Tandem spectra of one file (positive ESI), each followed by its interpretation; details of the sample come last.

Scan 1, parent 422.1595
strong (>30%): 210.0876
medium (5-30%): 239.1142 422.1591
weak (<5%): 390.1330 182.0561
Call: Ion C19H25ClN5O4+, likely [M+H]+ of C19H24ClN5O4; structure open. Class: Diazinanes. This scan alone may not settle the call. (p = 0.80). CE 30.
Chance of each structure for C19H24ClN5O4 [M+H]+: O=c1n(CCCN2CCN(c3ccc(O)c(Cl)c3)CC2)nc2n1C=CC(O)C2O, p=0.36 | not listed, p=0.64
Annotated peaks: 422.1591 C19H25ClN5O4+ (precursor) | 239.1142 C10H15N4O3+ | 210.0876 C9H12N3O3+

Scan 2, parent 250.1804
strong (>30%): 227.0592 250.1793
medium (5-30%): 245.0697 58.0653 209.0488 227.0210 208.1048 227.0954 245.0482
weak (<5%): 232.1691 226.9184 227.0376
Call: Ion C15H24NO2+, likely [M+H]+ of C15H23NO2; structure open. Some main peaks are unassigned, so the spectrum may be mixed. CE 10.

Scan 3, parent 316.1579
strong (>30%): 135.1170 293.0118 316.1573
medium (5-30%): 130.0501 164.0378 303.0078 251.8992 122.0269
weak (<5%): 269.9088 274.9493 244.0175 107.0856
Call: Low-mass fragments fit 135.1170 C10H15+, 130.0501 C5H8NO3+. No formula scored well. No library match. CE 10.

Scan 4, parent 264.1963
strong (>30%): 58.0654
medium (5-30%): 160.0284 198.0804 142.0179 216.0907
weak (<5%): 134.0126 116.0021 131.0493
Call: [M+H]+ of C16H25NO2; a weak lead is Tramadol, COc1cccc(C2(O)CCCCC2CN(C)C)c1 or something close to it. This scan alone may not settle the call. (p = 0.58). CE 30.
Chance of each structure for C16H25NO2 [M+H]+: Tramadol, COc1cccc(C2(O)CCCCC2CN(C)C)c1, p=0.41 | Desvenlafaxine, CN(C)CC(c1ccc(O)cc1)C1(O)CCCCC1, p=0.13 | CC1CCCC(CN(C)C)C1(O)c1cccc(O)c1, p=0.04 | CC1CCC(CN(C)C)C(O)(c2cccc(O)c2)C1, p=0.03 | not listed, p=0.39
Annotated peaks: 58.0654 C3H8N+

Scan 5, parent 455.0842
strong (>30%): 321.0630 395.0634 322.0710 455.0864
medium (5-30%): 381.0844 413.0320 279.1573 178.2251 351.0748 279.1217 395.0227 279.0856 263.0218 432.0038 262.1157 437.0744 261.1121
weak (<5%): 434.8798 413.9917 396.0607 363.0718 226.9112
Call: Losses from the precursor: C2H4O2 to 395.0634, C2H2O3 to 381.0844. No formula scored well. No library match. CE 10.

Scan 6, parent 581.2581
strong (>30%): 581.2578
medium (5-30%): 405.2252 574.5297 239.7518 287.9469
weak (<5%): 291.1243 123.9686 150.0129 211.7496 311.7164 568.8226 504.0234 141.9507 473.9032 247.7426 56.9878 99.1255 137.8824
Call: Tentative composition C27H42NaO12+. This scan alone may not settle the call. CE 10.

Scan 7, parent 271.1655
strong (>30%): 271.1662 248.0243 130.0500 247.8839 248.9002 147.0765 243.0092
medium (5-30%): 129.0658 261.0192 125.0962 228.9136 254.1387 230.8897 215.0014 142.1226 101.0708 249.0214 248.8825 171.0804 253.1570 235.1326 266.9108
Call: Composition C13H23N2O4+; not identified further. CE 15.

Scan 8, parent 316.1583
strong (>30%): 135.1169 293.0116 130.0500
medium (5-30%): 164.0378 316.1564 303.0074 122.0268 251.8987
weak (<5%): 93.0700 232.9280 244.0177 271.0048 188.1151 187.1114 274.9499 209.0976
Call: Low-mass fragments fit 135.1169 C10H15+, 130.0500 C5H8NO3+. No formula scored well. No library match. CE 15.

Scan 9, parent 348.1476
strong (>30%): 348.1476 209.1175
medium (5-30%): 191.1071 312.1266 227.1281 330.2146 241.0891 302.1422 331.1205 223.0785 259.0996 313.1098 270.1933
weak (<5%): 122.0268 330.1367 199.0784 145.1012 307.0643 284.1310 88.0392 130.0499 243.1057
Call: Ion C15H26NO6S+, likely [M+H]+ of C15H25NO6S; structure open. (p = 0.75). CE 15.
Annotated peaks: 348.1476 C15H26NO6S+ (precursor) | 330.1367 C15H24NO5S+ | 312.1266 C15H22NO4S+ | 302.1422 C14H24NO4S+ | 284.1310 C14H22NO3S+ | 259.0996 C12H19O4S+ | 243.1057 C12H19O3S+ | 241.0891 C12H17O3S+ | 227.1281 C12H19O4+ | 223.0785 C12H15O2S+ | 209.1175 C12H17O3+ | 199.0784 C10H15O2S+ | 191.1071 C12H15O2+ | 145.1012 C11H13+ | 130.0499 C5H8NO3+ | 122.0268 C3H8NO2S+ | 88.0392 C3H6NO2+

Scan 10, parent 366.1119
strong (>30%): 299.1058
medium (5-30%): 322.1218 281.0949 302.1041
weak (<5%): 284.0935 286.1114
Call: No formula scored well. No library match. CE 15.

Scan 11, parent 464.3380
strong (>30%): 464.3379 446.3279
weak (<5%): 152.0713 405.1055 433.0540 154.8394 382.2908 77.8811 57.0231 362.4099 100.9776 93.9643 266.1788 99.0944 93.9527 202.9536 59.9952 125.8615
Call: Tentative composition C27H46NO5+. (p = 0.75). CE 15.
Chance of each structure for C27H45NO5 [M+H]+: CC1CCC2N(C1)CC1C(C(O)CC3(O)C1CC1C3CC(O)C3CC(O)CCC31C)C2(C)O, p=0.46 | not listed, p=0.54
Annotated peaks: 464.3379 C27H46NO5+ (precursor) | 446.3279 C27H44NO4+ | 152.0713 C8H10NO2+

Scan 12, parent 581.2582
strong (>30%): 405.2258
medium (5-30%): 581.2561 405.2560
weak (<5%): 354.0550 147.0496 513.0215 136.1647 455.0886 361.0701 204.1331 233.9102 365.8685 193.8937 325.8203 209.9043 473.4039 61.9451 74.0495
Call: Tentative composition C27H42NaO12+. This scan alone may not settle the call. (p = 0.89). CE 25.
Annotated peaks: 581.2561 C27H42NaO12+ (precursor) | 405.2258 C21H34NaO6+

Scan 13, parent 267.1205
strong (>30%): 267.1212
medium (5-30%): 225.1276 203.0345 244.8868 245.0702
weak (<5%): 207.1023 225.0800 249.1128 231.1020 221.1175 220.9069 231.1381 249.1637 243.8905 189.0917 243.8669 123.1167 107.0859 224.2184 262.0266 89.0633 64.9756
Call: Tentative composition C12H20NaO5+. The call may need more than this one scan. CE 20.

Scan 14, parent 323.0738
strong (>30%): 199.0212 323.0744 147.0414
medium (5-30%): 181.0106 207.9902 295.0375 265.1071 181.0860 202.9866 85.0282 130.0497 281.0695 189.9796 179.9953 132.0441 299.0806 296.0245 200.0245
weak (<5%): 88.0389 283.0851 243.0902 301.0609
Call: Tentative composition C13H16NaO8+. (p = 0.57). CE 20.
Chance of each structure for C13H16O8 [M+Na]+: Cc1ccc(O)c(OC2OC(C(=O)O)C(O)C(O)C2O)c1, p=0.13 | COc1ccc(OC2OC(C(=O)O)C(O)C(O)C2O)cc1, p=0.06 | 4-Methylcatechol 1-glucuronide, Cc1ccc(OC2OC(C(=O)O)C(O)C(O)C2O)c(O)c1, p=0.05 | COc1ccccc1OC1OC(C(=O)O)C(O)C(O)C1O, p=0.03 | not listed, p=0.73
Annotated peaks: 323.0744 C13H16NaO8+ (precursor) | 199.0212 C6H8NaO6+ | 181.0860 C10H13O3+ | 181.0106 C6H6NaO5+ | 147.0414 C7H8NaO2+ | 85.0282 C4H5O2+

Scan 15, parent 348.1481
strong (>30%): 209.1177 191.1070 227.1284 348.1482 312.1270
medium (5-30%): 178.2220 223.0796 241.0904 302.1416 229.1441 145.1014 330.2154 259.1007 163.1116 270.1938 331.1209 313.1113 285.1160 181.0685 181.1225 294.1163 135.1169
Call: Ion C15H26NO6S+, likely [M+H]+ of C15H25NO6S; structure open. (p = 0.74). CE 20.
Annotated peaks: 348.1482 C15H26NO6S+ (precursor) | 331.1209 C15H23O6S+ | 313.1113 C15H21O5S+ | 312.1270 C15H22NO4S+ | 302.1416 C14H24NO4S+ | 294.1163 C15H20NO3S+ | 285.1160 C14H21O4S+ | 259.1007 C12H19O4S+ | 241.0904 C12H17O3S+ | 229.1441 C12H21O4+ | 227.1284 C12H19O4+ | 223.0796 C12H15O2S+ | 209.1177 C12H17O3+ | 191.1070 C12H15O2+ | 181.1225 C11H17O2+ | 181.0685 C10H13OS+ | 163.1116 C11H15O+ | 145.1014 C11H13+ | 135.1169 C10H15+

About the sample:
Organism listed for the study: Homo sapiens
Data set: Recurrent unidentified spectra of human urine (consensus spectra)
